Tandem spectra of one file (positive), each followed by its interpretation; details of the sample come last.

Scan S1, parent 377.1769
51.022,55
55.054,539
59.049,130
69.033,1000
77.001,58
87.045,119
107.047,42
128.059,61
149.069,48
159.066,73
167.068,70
Small ions: 87.045 C4H7O2+, 59.049 C3H7O+, 55.054 C4H7+. Formula: undetermined. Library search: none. RT 1.7 min.

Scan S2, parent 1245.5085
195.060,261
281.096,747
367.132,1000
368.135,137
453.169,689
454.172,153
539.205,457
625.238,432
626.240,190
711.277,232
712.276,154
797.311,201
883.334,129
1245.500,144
C56H86NaO29+; most likely C56H86O29 as [M+Na]+. No structure assigned. Estimated probability 0.90. RT 2.4 min.
Ranked candidates for C56H86O29 [M+Na]+: CC(O)CC(=O)OC(C)CC(=O)OC(C)CC(=O)OC(C)CC(=O)OC(C)CC(=O)OC(C)CC(=O)OC(C)CC(=O)OC(C)CC(=O)OC(C)CC(=O)OC(C)CC(=O)OC(C)CC(=O)OC(C)CC(=O)OC(C)CC(=O)OC(C)CC(=O)O (in silico): 22%; none of these: 78%

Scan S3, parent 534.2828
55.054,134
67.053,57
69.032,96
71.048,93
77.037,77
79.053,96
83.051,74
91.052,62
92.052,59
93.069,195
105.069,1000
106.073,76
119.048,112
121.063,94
Tentative composition C35H37N2O3+. What was isolated is the M+1 isotope of that ion. Estimated probability 0.56. RT 2.7 min.

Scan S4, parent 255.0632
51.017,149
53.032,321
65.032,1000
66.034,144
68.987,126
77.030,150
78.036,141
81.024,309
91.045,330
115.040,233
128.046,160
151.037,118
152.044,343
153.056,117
Tentative composition C15H11O4+. A better scan would help confirm this. Much of the strong signal is not assigned to this ion. RT 1.5 min.

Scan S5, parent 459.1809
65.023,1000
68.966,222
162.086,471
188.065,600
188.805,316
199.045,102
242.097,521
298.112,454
Formula: undetermined. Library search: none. RT 1.4 min.

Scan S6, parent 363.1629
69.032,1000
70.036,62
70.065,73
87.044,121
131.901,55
Small ions: 87.044 C4H7O2+, 70.065 C4H8N+. Formula: undetermined. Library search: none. RT 1.6 min.

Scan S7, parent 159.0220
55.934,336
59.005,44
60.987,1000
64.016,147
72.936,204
Likely inorganic or metal-containing ion. Estimated probability 0.80. RT 0.5 min.

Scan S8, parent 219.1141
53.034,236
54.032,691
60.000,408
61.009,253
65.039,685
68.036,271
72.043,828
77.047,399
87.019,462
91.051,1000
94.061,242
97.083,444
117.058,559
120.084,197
Small ions: 72.043 C3H6NO+, 65.039 C5H5+. Formula: undetermined. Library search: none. RT 1.4 min.

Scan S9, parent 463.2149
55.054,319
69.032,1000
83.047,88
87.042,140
Main product ions: 69.032 C4H5O+, 55.054 C4H7+. Tentative composition C21H35O11+. Estimated probability 0.80. RT 1.8 min.

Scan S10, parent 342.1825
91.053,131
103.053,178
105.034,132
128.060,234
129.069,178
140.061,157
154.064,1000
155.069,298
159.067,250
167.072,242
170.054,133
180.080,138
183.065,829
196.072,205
Ranked ion formulas (unconfirmed): C16H28N3O3S+ (100% of fragment height). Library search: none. RT 3.0 min.

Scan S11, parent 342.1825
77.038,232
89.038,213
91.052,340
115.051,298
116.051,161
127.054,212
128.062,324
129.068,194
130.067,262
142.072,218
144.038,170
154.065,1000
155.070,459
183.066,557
Small ions: 127.054 C10H7+. Formula: undetermined. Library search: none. RT 2.6 min.

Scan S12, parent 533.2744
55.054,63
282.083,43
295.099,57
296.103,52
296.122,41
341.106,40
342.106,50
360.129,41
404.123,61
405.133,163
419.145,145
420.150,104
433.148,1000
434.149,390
Peaks explained: 404.123 C27H18NO3+, 55.054 C4H7+. [M+H]+ of C35H36N2O3; best candidate, uncertain: 2-Anilino-3-methyl-6-(dibutylamino)fluoran, CCCCN(CCCC)c1ccc2c(c1)Oc1cc(C)c(Nc3ccccc3)cc1C21OC(=O)c2ccccc21. Much of the strong signal is not assigned to this ion. RT 2.9 min.

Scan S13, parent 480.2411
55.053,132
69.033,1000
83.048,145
Tentative composition C21H38NO11+. Another ion of the same compound would help confirm this. Estimated probability 0.76. RT 1.8 min.

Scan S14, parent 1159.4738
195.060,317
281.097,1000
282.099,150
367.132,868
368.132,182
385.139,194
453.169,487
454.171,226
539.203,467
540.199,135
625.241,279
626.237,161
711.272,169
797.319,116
C52H80NaO27+; most likely C52H80O27 as [M+Na]+. No structure assigned. Estimated probability 0.82. RT 2.4 min.
Ranked candidates for C52H80O27 [M+Na]+: CC(O)CC(=O)OC(C)CC(=O)OC(C)CC(=O)OC(C)CC(=O)OC(C)CC(=O)OC(C)CC(=O)OC(C)CC(=O)OC(C)CC(=O)OC(C)CC(=O)OC(C)CC(=O)OC(C)CC(=O)OC(C)CC(=O)OC(C)CC(=O)O (in silico): 18%; none of these: 82%

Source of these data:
Source: Antarctic bacteria
Mass spectrometer: Agilent QTOF
Medium: CGA
Dataset: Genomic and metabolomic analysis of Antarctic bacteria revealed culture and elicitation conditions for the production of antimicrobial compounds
